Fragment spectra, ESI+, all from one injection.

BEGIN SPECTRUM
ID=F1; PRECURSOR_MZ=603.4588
117.090|11 <C6H13O2+>
215.145|6
317.172|70
318.177|14
319.188|100 <C17H28NaO4+>
320.188|20
412.365|11
600.438|7
601.443|99
603.459|73 <precursor>
END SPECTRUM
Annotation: Tentative composition C35H64NaO6+. tR 555 s.
Ranked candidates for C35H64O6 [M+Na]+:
- Longifolicin, CCCCCCCCCCCCCCC(O)C1CCC(C(O)CCC(O)CCCCCCCC2=CC(C)OC2=O)O1, p=0.04
- Corossoline, CCCCCCCCCCCCC(O)C1CCC(C(O)CCCCC(O)CCCCCCCC2=CC(C)OC2=O)O1, p=0.03
- 4-deoxyannoreticuin, CCCCCCCCCCCCC(O)C1CCC(C(O)CCCCCC(O)CCCCCCC2=CC(C)OC2=O)O1, p=0.03
- not listed, p=0.90

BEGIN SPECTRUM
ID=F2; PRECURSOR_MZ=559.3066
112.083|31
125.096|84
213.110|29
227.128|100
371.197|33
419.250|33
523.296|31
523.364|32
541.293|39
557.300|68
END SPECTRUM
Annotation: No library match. No formula scored well. Mass differences fit H2O to 541.293. tR 303 s.

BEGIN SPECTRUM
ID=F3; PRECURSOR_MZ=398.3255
121.102|11
133.101|13 <C10H13+>
140.068|21
159.115|9
264.269|10 <C18H34N+ loss of C5H10O4>
265.248|12
350.312|14
380.316|100 <C23H42NO3+ loss of H2O>
381.320|22
398.325|86 <precursor>
END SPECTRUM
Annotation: Tentative composition C23H44NO4+. tR 450 s.

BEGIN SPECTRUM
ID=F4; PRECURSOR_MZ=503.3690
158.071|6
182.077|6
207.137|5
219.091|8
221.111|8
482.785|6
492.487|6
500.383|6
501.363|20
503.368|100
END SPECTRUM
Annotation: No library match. No formula scored well. Fragments with one fitting formula: 158.071 C9H8N3+. tR 518 s.

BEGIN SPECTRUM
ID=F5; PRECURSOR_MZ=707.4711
117.090|10 <C6H13O2+>
365.136|57 <C22H21O5+>
366.139|9
423.194|7
519.350|7 <C27H51O9+ loss of C13H16O>
534.386|7
704.436|6
705.345|7
705.472|15
707.469|100 <precursor>
END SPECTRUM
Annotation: Tentatively Nigericin, COC1CC(CC2CCC(C)C(C(C)C(=O)O)O2)OC2(OC(C)(C3CCC(C)(C4OC(C5OC(O)(CO)C(C)CC5C)CC4C)O3)CC2C)C1C or a related isomer (C40H68O11, [M+H-H2O]+). tR 506 s.
Ranked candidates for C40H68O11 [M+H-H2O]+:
- Nigericin, COC1CC(CC2CCC(C)C(C(C)C(=O)O)O2)OC2(OC(C)(C3CCC(C)(C4OC(C5OC(O)(CO)C(C)CC5C)CC4C)O3)CC2C)C1C, p=0.22
- not listed, p=0.78

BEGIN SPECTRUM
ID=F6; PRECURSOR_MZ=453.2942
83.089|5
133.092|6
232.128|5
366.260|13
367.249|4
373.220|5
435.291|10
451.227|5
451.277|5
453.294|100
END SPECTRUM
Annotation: Tentative composition C22H42N2NaO6+. Another ion of the same compound would help confirm this. tR 348 s.

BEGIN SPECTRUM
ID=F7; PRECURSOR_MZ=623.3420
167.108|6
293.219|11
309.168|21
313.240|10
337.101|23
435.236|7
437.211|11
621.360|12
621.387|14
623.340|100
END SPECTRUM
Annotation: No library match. No formula scored well. tR 330 s.

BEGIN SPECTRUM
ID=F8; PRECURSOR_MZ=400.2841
95.086|3
97.063|9
115.078|6
120.044|100 <C7H6NO+>
121.048|5
133.100|4
138.054|39 <C7H8NO2+>
179.180|3
263.236|4 <C18H31O+ loss of C7H7NO2>
383.330|7
END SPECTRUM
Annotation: Likely formula C25H37NO3 ([M+H]+, ion C25H38NO3+). Likely class: Benzene and substituted derivatives. tR 461 s.

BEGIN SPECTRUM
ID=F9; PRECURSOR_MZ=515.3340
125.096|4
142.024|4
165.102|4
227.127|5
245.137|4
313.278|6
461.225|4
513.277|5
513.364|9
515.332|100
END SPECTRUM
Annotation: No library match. No formula scored well. Fragments with one fitting formula: 165.102 C9H13N2O+, 125.096 C8H13O+. tR 461 s.

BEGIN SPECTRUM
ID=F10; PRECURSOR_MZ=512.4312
99.045|15
101.060|10 <C5H9O2+>
113.060|11 <C6H9O2+>
133.092|9
175.111|9 <C12H15O+>
193.124|29
195.141|15
211.132|100 <C12H19O3+>
212.136|26
233.114|21
END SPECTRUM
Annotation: Likely formula C30H54O5 ([M+NH4]+, ion C30H58NO5+). Another ion of the same compound would help confirm this. tR 527 s.

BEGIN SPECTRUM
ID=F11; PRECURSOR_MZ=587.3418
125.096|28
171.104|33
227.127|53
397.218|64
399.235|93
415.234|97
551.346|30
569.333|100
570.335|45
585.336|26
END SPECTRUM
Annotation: Tentative composition C30H51O11+. The call may need more than this one scan. tR 326 s.

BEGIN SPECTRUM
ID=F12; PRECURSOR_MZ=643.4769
189.113|39
227.126|46
369.229|48
387.238|100 <C20H35O7+>
455.374|34 <C27H51O5+ loss of C9H16O4>
483.366|57 <C28H51O6+ loss of C8H16O3>
625.475|76
626.470|46 <C36H66O8+•>
640.411|39
640.918|33
END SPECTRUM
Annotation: Tentative composition C36H67O9+. tR 493 s.

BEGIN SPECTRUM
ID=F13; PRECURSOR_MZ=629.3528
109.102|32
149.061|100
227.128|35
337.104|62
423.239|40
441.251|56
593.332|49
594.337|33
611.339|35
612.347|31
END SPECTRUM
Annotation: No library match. No formula scored well. Mass differences fit H2O to 611.339, 2 H2O to 593.332. tR 323 s.

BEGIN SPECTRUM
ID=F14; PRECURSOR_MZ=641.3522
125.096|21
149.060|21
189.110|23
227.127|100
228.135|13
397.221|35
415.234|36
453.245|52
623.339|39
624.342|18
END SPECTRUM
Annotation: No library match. No formula scored well. Mass differences fit H2O to 623.339. Fragments with one fitting formula: 125.096 C8H13O+. tR 326 s.

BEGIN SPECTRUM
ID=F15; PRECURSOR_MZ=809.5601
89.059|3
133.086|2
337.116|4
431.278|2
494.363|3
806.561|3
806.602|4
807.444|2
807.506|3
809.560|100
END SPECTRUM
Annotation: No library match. No formula scored well. Fragments with one fitting formula: 133.086 C6H13O3+, 89.059 C4H9O2+. tR 426 s.

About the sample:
Source: Homo sapiens
MS platform: maXis
Preparation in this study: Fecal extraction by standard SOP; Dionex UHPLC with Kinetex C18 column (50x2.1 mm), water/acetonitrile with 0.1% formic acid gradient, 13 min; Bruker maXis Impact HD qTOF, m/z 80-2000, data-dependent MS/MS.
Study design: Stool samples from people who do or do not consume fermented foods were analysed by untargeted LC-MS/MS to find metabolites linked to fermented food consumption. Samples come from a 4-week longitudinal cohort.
This injection: material: feces
Title: Danone fermentation study
